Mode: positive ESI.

{"spectrum": 1, "prec_mz": 639.3233, "peak_list": [[116.0703,28,"C5H10NO2+"],[120.0810,24,"C8H10N+"],[187.1444,10,"C9H19N2O2+"],[200.0919,10,"C9H14NO4+"],[215.1389,14,"C10H19N2O3+"],[218.1021,15,"C9H16NO5+"],[236.1133,13,"C9H18NO6+"],[249.1229,8,"C13H17N2O3+"],[251.1391,15,"C13H19N2O3+"],[261.1234,8,"C14H17N2O3+"],[263.1393,100,"C14H19N2O3+"],[264.1425,17],[265.1550,28,"C14H21N2O3+"],[269.1491,13,"C13H21N2O4+"],[279.1339,31,"C14H19N2O4+"],[293.1493,27,"C15H21N2O4+"],[295.1656,55,"C15H23N2O4+"],[296.1688,11],[297.1444,13,"C14H21N2O5+"],[313.1755,45,"C15H25N2O5+"],[314.1796,10],[323.1593,42,"C16H23N2O5+"],[324.1635,11],[331.1862,38,"C15H27N2O6+"],[341.1716,30],[349.1970,9,"C15H29N2O7+"],[359.1822,21],[426.2019,10,"C25H30O6+•"],[440.2167,19],[470.2277,24],[471.2314,8],[488.2381,10,"C25H34N3O7+ (C5H13NO4 lost)"],[506.2497,8,"C25H36N3O8+ (C5H11NO3 lost)"],[555.2812,14],[585.2912,12,"C30H41N4O8+ (3 H2O lost)"],[621.3148,9,"C30H45N4O10+ (H2O lost)"]]}
-> Best ion formula, uncertain: C30H47N4O11+. (p = 0.64). It comes off at 3.5 min.
Structure candidates for C30H46N4O11 [M+H]+, most likely first: CC(C)CC(NC(=O)C(NCC(=O)C(O)C(O)C(O)CO)C(C)O)C(=O)NC(Cc1ccccc1)C(=O)N1CCCC1C(=O)O (in silico) 14%; something else 86%

{"spectrum": 2, "prec_mz": 442.2703, "peak_list": [[72.0816,8,"C4H10N+"],[86.0968,6,"C5H12N+"],[107.0494,13,"C7H7O+"],[120.0810,4,"C8H10N+"],[129.1022,6,"C6H13N2O+"],[149.0597,7,"C9H9O2+"],[187.1093,6],[205.1333,22,"C12H17N2O+"],[206.1174,100,"C12H16NO2+"],[207.1212,14],[220.1343,6],[223.1435,5,"C12H19N2O2+"],[276.2075,9,"C16H26N3O+ (C9H10O3 lost)"],[277.1914,14,"C16H25N2O2+ (C9H11NO2 lost)"],[294.2163,7,"C16H28N3O2+ (C9H8O2 lost)"],[297.0760,10],[357.0974,18],[425.2427,7,"C25H33N2O4+ (NH3 lost)"],[428.1680,6],[442.2693,20,"C25H36N3O4+ (precursor)"]]}
-> Best ion formula, uncertain: C25H36N3O4+. (p = 0.67). It comes off at 3.3 min.
Structure candidates for C25H35N3O4 [M+H]+, most likely first: NCCCCN(CCCNC(=O)CCc1ccc(O)cc1)C(=O)CCc1ccc(O)cc1 (in silico) 12%; O=C(CCc1ccc(O)cc1)NCCCCNCCCNC(=O)CCc1ccc(O)cc1 (in silico) 3%; something else 85%

{"spectrum": 3, "prec_mz": 336.1920, "peak_list": [[84.0800,4,"C5H10N+"],[86.0970,52,"C5H12N+"],[107.0483,9,"C7H7O+"],[110.0730,6],[120.0807,59,"C8H10N+"],[129.1029,7,"C6H13N2O+"],[133.0320,5],[136.0635,18,"C7H8N2O+•"],[143.1176,100,"C7H15N2O+ (C10H11NO3 lost)"],[144.1217,8],[148.0603,10,"C5H10NO4+ (C12H16N2 lost)"],[149.0592,5,"C9H9O2+ (C8H17N3O2 lost)"],[166.0860,18,"C9H12NO2+ (C8H14N2O2 lost)"],[204.1245,11,"C12H16N2O+•"],[240.1578,9,"C13H22NO3+ (C4H4N2O lost)"],[316.1858,4],[334.2027,5]]}
-> Tentatively Gly-Leu-Phe, CC(C)CC(NC(=O)CN)C(=O)NC(Cc1ccccc1)C(=O)O or a related isomer (C17H25N3O4, [M+H]+). (p = 0.50). It comes off at 3.4 min.
Structure candidates for C17H25N3O4 [M+H]+, most likely first: Gly-Leu-Phe, CC(C)CC(NC(=O)CN)C(=O)NC(Cc1ccccc1)C(=O)O 38%; Leu-Gly-Phe, CC(C)CC(N)C(=O)NCC(=O)NC(Cc1ccccc1)C(=O)O 15%; Gly-Ile-Phe, CCC(C)C(NC(=O)CN)C(=O)NC(Cc1ccccc1)C(=O)O 4%; Gly-Phe-Leu, CC(C)CC(NC(=O)C(Cc1ccccc1)NC(=O)CN)C(=O)O 4%; something else 39%

{"spectrum": 4, "prec_mz": 530.3173, "peak_list": [[72.0803,11,"C4H10N+"],[86.0966,39,"C5H12N+"],[102.0552,12,"C4H8NO2+"],[120.0803,16,"C8H10N+"],[129.1022,18,"C6H13N2O+"],[130.0858,10,"C6H12NO2+"],[132.1019,15,"C6H14NO2+"],[136.0762,11,"C8H10NO+"],[143.1186,24,"C7H15N2O+"],[157.1325,25,"C8H17N2O+"],[159.0786,13,"C9H9N3+•"],[166.0855,8,"C9H12NO2+"],[171.1126,31,"C8H15N2O2+"],[173.0923,9,"C7H13N2O3+"],[173.1283,11,"C8H17N2O2+"],[183.1124,18,"C9H15N2O2+"],[185.1287,10,"C9H17N2O2+"],[185.1662,18],[187.1050,15],[197.1289,16,"C10H17N2O2+"],[201.0865,19,"C8H13N2O4+"],[201.1243,100,"C12H15N3+•"],[202.1248,12],[203.1388,22,"C9H19N2O3+"],[211.1065,8,"C10H15N2O3+"],[213.1582,10],[215.1395,39,"C10H19N2O3+"],[222.0954,23],[229.1180,58,"C10H17N2O4+"],[229.1532,11,"C11H21N2O3+"],[230.1227,10],[243.1337,30,"C11H19N2O4+"],[300.1586,22],[328.1877,14],[353.0997,22],[371.1928,9,"C16H27N4O6+ (C8H17NO2 lost)"]]}
-> Best ion formula, uncertain: C24H44N5O8+. (p = 0.77). It comes off at 3.4 min.

{"spectrum": 5, "prec_mz": 392.2184, "peak_list": [[69.0711,5],[70.0652,4,"C4H8N+"],[86.0623,5],[86.0968,26,"C5H12N+"],[87.0995,5],[88.0757,9,"C4H10NO+"],[98.0969,87,"C6H12N+"],[99.0995,9],[110.0723,4],[120.0805,26,"C8H10N+"],[129.1022,11,"C6H13N2O+"],[130.0677,5],[130.0835,5],[136.0762,9,"C8H10NO+"],[142.1235,4],[155.1177,19,"C8H15N2O+"],[162.0580,4],[166.0856,11,"C9H12NO2+"],[171.1488,44,"C9H19N2O+"],[181.1326,7,"C10H17N2O+"],[183.1133,9,"C9H15N2O2+"],[199.1438,100,"C10H19N2O2+ (C10H11NO3 lost)"],[200.1462,10],[201.1221,8,"C9H17N2O3+ (C11H13NO2 lost)"]]}
-> Best ion formula, uncertain: C20H30N3O5+. (p = 0.62). It comes off at 3.3 min.

{"spectrum": 6, "prec_mz": 366.2019, "peak_list": [[84.0811,13,"C5H10N+"],[86.0963,59,"C5H12N+"],[91.0547,8,"C7H7+"],[99.0827,8],[103.0551,7,"C8H7+"],[105.0677,8],[110.0708,21,"C5H8N3+"],[120.0804,70,"C8H10N+"],[121.0645,11,"C8H9O+"],[123.0780,8],[124.0736,7],[128.1067,16,"C7H14NO+"],[129.1025,24,"C6H13N2O+"],[130.0657,9,"C9H8N+"],[135.0790,7],[136.0742,7],[145.1015,11,"C11H13+"],[147.1141,12],[151.0749,7,"C9H11O2+"],[152.0695,13,"C8H10NO2+"],[159.0887,11],[162.0525,8],[165.0529,7],[166.0868,8,"C9H12NO2+"],[169.1007,7,"C13H13+ (C5H15N3O5 lost)"],[171.0867,8],[173.1287,100,"C8H17N2O2+ (C10H11NO3 lost)"],[175.1174,11],[185.1241,7],[194.0779,8,"C5H12N3O5+ (C13H16 lost)"],[195.0812,9,"C14H11O+ (C4H17N3O4 lost)"],[201.1217,12,"C9H17N2O3+ (C9H11NO2 lost)"],[209.0962,8,"C15H13O+ (C3H15N3O4 lost)"],[243.0598,22],[243.1097,7],[305.1835,8,"C17H25N2O3+ (CH3NO2 lost)"]]}
-> Tentatively Ser-Leu-Phe, CC(C)CC(NC(=O)C(N)CO)C(=O)NC(Cc1ccccc1)C(=O)O or a related isomer (C18H27N3O5, [M+H]+). Likely class: Polypeptides. (p = 0.51). It comes off at 3.4 min.
Structure candidates for C18H27N3O5 [M+H]+, most likely first: Leu-Ser-Phe, CC(C)CC(N)C(=O)NC(CO)C(=O)NC(Cc1ccccc1)C(=O)O 10%; Ser-Leu-Phe, CC(C)CC(NC(=O)C(N)CO)C(=O)NC(Cc1ccccc1)C(=O)O 8%; Ser-Ile-Phe, CCC(C)C(NC(=O)C(N)CO)C(=O)NC(Cc1ccccc1)C(=O)O 5%; something else 77%

{"spectrum": 7, "prec_mz": 457.2070, "peak_list": [[70.0660,26,"C4H8N+"],[72.0819,11],[86.0972,36,"C5H12N+"],[110.0715,30,"C5H8N3+"],[113.0717,20,"C5H9N2O+"],[120.0803,77,"C8H10N+"],[129.1018,50,"C6H13N2O+"],[130.0497,10,"C5H8NO3+"],[130.0871,17,"C6H12NO2+"],[136.0758,77,"C8H10NO+"],[140.0698,9,"C7H10NO2+"],[156.0778,10],[166.0863,18,"C9H12NO2+"],[173.1283,11,"C8H17N2O2+"],[183.1133,13,"C9H15N2O2+"],[185.1658,16],[187.1374,10],[201.0553,12,"C12H9O3+"],[201.1229,13,"C9H17N2O3+"],[202.0853,21,"C12H12NO2+"],[215.1175,14,"C13H15N2O+"],[215.1393,23,"C10H19N2O3+"],[216.0981,10,"C8H14N3O4+"],[225.0902,15,"C15H13O2+"],[229.1523,28],[246.1240,30,"C13H16N3O2+"],[247.1097,100],[248.1121,19],[249.1039,9],[264.1342,13,"C13H18N3O3+ (C10H11NO3 lost)"],[267.1054,10],[297.1096,9],[323.0925,32,"C19H15O5+ (C4H14N4O lost)"],[324.1575,9,"C20H22NO3+ (C3H7N3O3 lost)"],[422.1657,11],[441.2137,28]]}
-> Likely Gln-Tyr-Phe, NC(=O)CCC(N)C(=O)NC(Cc1ccc(O)cc1)C(=O)NC(Cc1ccccc1)C(=O)O or a close isomer (C23H28N4O6, [M+H]+). Likely class: Polypeptides. A better scan would help confirm this. (p = 0.72). It comes off at 3.2 min.
Structure candidates for C23H28N4O6 [M+H]+, most likely first: Gln-Tyr-Phe, NC(=O)CCC(N)C(=O)NC(Cc1ccc(O)cc1)C(=O)NC(Cc1ccccc1)C(=O)O 72%; something else 28%

{"spectrum": 8, "prec_mz": 235.1079, "peak_list": [[91.0537,10,"C7H7+ (C5H8N2O3 lost)"],[93.0710,5],[105.0702,10,"C8H9+ (C4H6N2O3 lost)"],[110.0707,4],[116.0501,7,"C8H6N+ (C4H9NO3 lost)"],[118.0647,17,"C8H8N+ (C4H7NO3 lost)"],[119.0684,4],[120.0801,12,"C8H10N+ (C4H5NO3 lost)"],[145.0753,26,"C9H9N2+ (C3H6O3 lost)"],[146.0845,9],[147.0919,76,"C9H11N2+ (C3H4O3 lost)"],[148.0931,5],[161.1066,26,"C10H13N2+ (C2H2O3 lost)"],[162.1067,5],[163.0861,4,"C9H11N2O+ (C3H4O2 lost)"],[173.0709,42,"C10H9N2O+ (C2H6O2 lost)"],[174.0743,16],[189.1035,12],[191.0819,100,"C10H11N2O2+ (C2H4O lost)"],[192.0830,8],[217.0970,49,"C12H13N2O2+ (H2O lost)"],[218.0992,6],[235.1088,5,"C12H15N2O3+ (precursor)"]]}
-> [M+H]+ of C12H14N2O3; best candidate, uncertain: 4-(2-hydroxyethyl)-6,7-dimethyl-1H-quinoxaline-2,3-dione, Cc1cc2[nH]c(=O)c(=O)n(CCO)c2cc1C. (p = 0.57). It comes off at 3.4 min.
Structure candidates for C12H14N2O3 [M+H]+, most likely first: 4-(2-hydroxyethyl)-6,7-dimethyl-1H-quinoxaline-2,3-dione, Cc1cc2[nH]c(=O)c(=O)n(CCO)c2cc1C 57%; something else 43%

{"spectrum": 9, "prec_mz": 291.1166, "peak_list": [[84.0797,6,"C5H10N+"],[91.0554,4],[109.0650,7,"C7H9O+ (C8H10N2OS lost)"],[110.0689,5],[113.0598,4,"C6H9O2+ (C9H10N2S lost)"],[118.0649,6,"C8H8N+ (C7H11NO2S lost)"],[119.0876,5],[120.0793,6],[121.1005,6,"C9H13+ (C6H6N2O2S lost)"],[129.0692,8,"C10H9+ (C5H10N2O2S lost)"],[130.0655,27,"C9H8N+ (C6H11NO2S lost)"],[131.0675,5],[144.0811,84,"C10H10N+ (C5H9NO2S lost)"],[145.0812,8],[146.0603,28,"C9H8NO+ (C6H11NOS lost)"],[147.0644,6],[147.1111,5],[150.0538,6,"C8H8NO2+ (C7H11NS lost)"],[155.0754,13],[156.0797,26,"C11H10N+ (C4H9NO2S lost)"],[157.0877,6],[158.0960,11,"C11H12N+ (C4H7NO2S lost)"],[159.0918,5,"C10H11N2+ (C5H8O2S lost)"],[162.0543,8,"C9H8NO2+ (C6H11NS lost)"],[167.0718,8],[168.0807,21,"C12H10N+ (C3H9NO2S lost)"],[169.0883,11,"C12H11N+•"],[170.0644,5],[170.0964,100,"C12H12N+ (C3H7NO2S lost)"],[171.0994,11],[180.0813,14,"C13H10N+ (C2H9NO2S lost)"],[182.0945,17],[188.0718,18],[189.0703,5,"C15H9+ (H10N2O2S lost)"],[196.0962,5],[243.1123,7,"C14H15N2O2+ (CH4S lost)"]]}
-> Likely formula C15H18N2O2S ([M+H]+, ion C15H19N2O2S+). (p = 0.85). It comes off at 3.4 min.
Structure candidates for C15H18N2O2S [M+H]+, most likely first: CSCCC1NC(C(=O)O)Cc2c1[nH]c1ccccc21 (in silico) 18%; something else 82%

{"spectrum": 10, "prec_mz": 443.2867, "peak_list": [[86.0969,26,"C5H12N+"],[101.0710,6,"C4H9N2O+"],[116.0705,14,"C5H10NO2+"],[120.0807,11,"C8H10N+"],[129.1005,6],[136.0763,5,"C8H10NO+"],[142.1217,5,"C8H16NO+"],[147.0446,8,"C9H7O2+"],[187.1443,100,"C9H19N2O2+"],[188.1475,9],[197.1283,5,"C10H17N2O2+"],[206.1196,12],[215.1400,40,"C10H19N2O3+"],[229.1552,9,"C11H21N2O3+"],[381.1824,4]]}
-> Best ion formula, uncertain: C21H39N4O6+. (p = 0.69). It comes off at 3.4 min.

{"spectrum": 11, "prec_mz": 346.2333, "peak_list": [[70.0654,14,"C4H8N+"],[72.0806,8,"C4H10N+"],[74.0616,6],[84.0449,10,"C4H6NO+"],[84.0806,28,"C5H10N+"],[86.0967,41,"C5H12N+"],[88.0396,7,"C3H6NO2+"],[101.0717,13,"C4H9N2O+"],[110.0708,25,"C5H8N3+"],[120.0805,25,"C8H10N+"],[123.0420,8],[128.0715,12],[129.1020,26,"C6H13N2O+"],[130.0850,14,"C6H12NO2+"],[132.1027,7],[136.0754,13,"C8H10NO+"],[139.0905,6],[142.1229,27,"C8H16NO+"],[143.1183,26,"C7H15N2O+"],[147.1116,9,"C6H15N2O2+ (C10H17NO3 lost)"],[155.1194,8],[157.0981,8],[159.0896,12],[169.1331,6,"C9H17N2O+ (C7H15NO4 lost)"],[172.1010,7],[175.1199,7],[185.1046,7],[187.1445,100,"C9H19N2O2+ (C7H13NO3 lost)"],[188.1470,9],[201.1224,8,"C9H17N2O3+ (C7H15NO2 lost)"],[211.0737,9],[215.1171,6,"C13H15N2O+ (C3H17NO4 lost)"],[222.0721,6],[249.1085,8],[290.1487,10],[344.1948,7]]}
-> Likely formula C16H31N3O5 ([M+H]+, ion C16H32N3O5+). (p = 0.86). It comes off at 3.1 min.

{"spectrum": 12, "prec_mz": 148.0757, "peak_list": [[77.0392,9,"C6H5+ phenyl"],[79.0550,5,"C6H7+ (C3H3NO lost)"],[91.0541,18,"C7H7+ benzyl/tropylium"],[94.0659,14,"C6H8N+ (C3H2O lost)"],[103.0542,51,"C8H7+ (CH3NO lost)"],[104.0537,7],[105.0703,4,"C8H9+ (HNCO lost)"],[106.0650,100,"C7H8N+ (C2H2O lost)"],[107.0692,9],[117.0566,10,"C8H7N+•"],[118.0652,16,"C8H8N+ (CH2O lost)"],[120.0808,16,"C8H10N+ (CO lost)"],[130.0654,68,"C9H8N+ (H2O lost)"],[131.0697,7],[148.0758,54,"C9H10NO+ (precursor)"]]}
-> [M+H]+ of C9H9NO, probably O=C1CCc2ccccc2N1. (p = 0.73). It comes off at 3.4 min.
Structure candidates for C9H9NO [M+H]+, most likely first: O=C1CCc2ccccc2N1 73%; 1,4-dihydroquinolin-3-ol, OC1=CNc2ccccc2C1 5%; something else 22%

{"spectrum": 13, "prec_mz": 332.2182, "peak_list": [[86.0969,39,"C5H12N+"],[110.0710,7,"C5H8N3+"],[120.0816,11,"C8H10N+"],[123.0444,20,"C7H7O2+"],[128.1068,12,"C7H14NO+"],[129.1036,6],[145.0653,21,"C10H9O+ (C5H21N3O4 lost)"],[146.0654,5],[149.0594,30,"C9H9O2+ (C6H21N3O3 lost)"],[159.0851,5],[161.0598,8,"C10H9O2+ (C5H21N3O3 lost)"],[173.1281,100,"C8H17N2O2+ (C7H13NO3 lost)"],[174.1315,6],[179.0708,10,"C10H11O3+ (C5H19N3O2 lost)"],[187.0769,7],[251.1075,5],[255.1021,6],[279.0994,8]]}
-> Tentatively Ser-Ile-Ile, CCC(C)C(NC(=O)C(NC(=O)C(N)CO)C(C)CC)C(=O)O or a related isomer (C15H29N3O5, [M+H]+). Likely class: Carboxylic acids and derivatives. (p = 0.51). It comes off at 3.2 min.
Structure candidates for C15H29N3O5 [M+H]+, most likely first: Ser-Ile-Ile, CCC(C)C(NC(=O)C(NC(=O)C(N)CO)C(C)CC)C(=O)O 8%; Ser-Leu-Leu, CC(C)CC(NC(=O)C(CC(C)C)NC(=O)C(N)CO)C(=O)O 4%; Ser-Ile-Leu, CCC(C)C(NC(=O)C(N)CO)C(=O)NC(CC(C)C)C(=O)O 3%; something else 85%

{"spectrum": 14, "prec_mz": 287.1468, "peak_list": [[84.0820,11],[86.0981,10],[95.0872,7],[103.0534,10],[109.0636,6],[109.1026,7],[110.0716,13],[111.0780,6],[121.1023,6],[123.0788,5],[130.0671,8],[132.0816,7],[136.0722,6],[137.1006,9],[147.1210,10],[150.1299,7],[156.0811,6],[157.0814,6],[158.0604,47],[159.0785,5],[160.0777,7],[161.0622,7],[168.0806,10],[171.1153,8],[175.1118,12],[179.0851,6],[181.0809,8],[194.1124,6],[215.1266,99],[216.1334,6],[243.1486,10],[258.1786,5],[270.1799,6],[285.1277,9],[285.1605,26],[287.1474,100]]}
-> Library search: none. Formula: undetermined. By mass alone: 103.0534 C8H7+. It comes off at 3.4 min.

{"spectrum": 15, "prec_mz": 445.2657, "peak_list": [[86.0969,16,"C5H12N+"],[101.0699,5,"C4H9N2O+"],[110.0705,6,"C5H8N3+"],[116.0702,15,"C5H10NO2+"],[120.0807,9,"C8H10N+"],[129.1024,5,"C6H13N2O+"],[136.0747,4,"C8H10NO+"],[142.1232,6,"C8H16NO+"],[143.1183,4,"C7H15N2O+"],[173.0925,4,"C7H13N2O3+"],[187.1440,100,"C9H19N2O2+"],[188.1473,11],[215.1391,36,"C10H19N2O3+"],[229.1551,10,"C11H21N2O3+"]]}
-> Likely formula C20H36N4O7 ([M+H]+, ion C20H37N4O7+). A better scan would help confirm this. (p = 0.85). It comes off at 3.4 min.

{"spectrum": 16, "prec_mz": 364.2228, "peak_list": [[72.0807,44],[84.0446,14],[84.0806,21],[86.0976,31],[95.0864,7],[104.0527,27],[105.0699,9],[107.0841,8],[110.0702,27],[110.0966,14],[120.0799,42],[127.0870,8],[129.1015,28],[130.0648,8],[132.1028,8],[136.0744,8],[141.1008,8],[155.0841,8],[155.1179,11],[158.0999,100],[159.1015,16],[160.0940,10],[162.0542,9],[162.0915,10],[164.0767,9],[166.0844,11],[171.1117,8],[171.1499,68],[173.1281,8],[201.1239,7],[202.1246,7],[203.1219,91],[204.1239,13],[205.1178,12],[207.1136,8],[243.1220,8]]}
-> Likely formula C19H29N3O4 ([M+H]+, ion C19H30N3O4+). It comes off at 3.3 min.

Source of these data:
Organism: Mus musculus
Mass spectrometer: maXis
Study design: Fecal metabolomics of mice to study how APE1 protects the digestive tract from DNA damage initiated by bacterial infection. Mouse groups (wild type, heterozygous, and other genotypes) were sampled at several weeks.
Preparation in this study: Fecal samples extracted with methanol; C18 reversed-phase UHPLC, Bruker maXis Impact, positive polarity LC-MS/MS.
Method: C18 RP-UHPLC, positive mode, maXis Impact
Material: feces
Extract: methanol
Data set: SEED Mouse Fecal
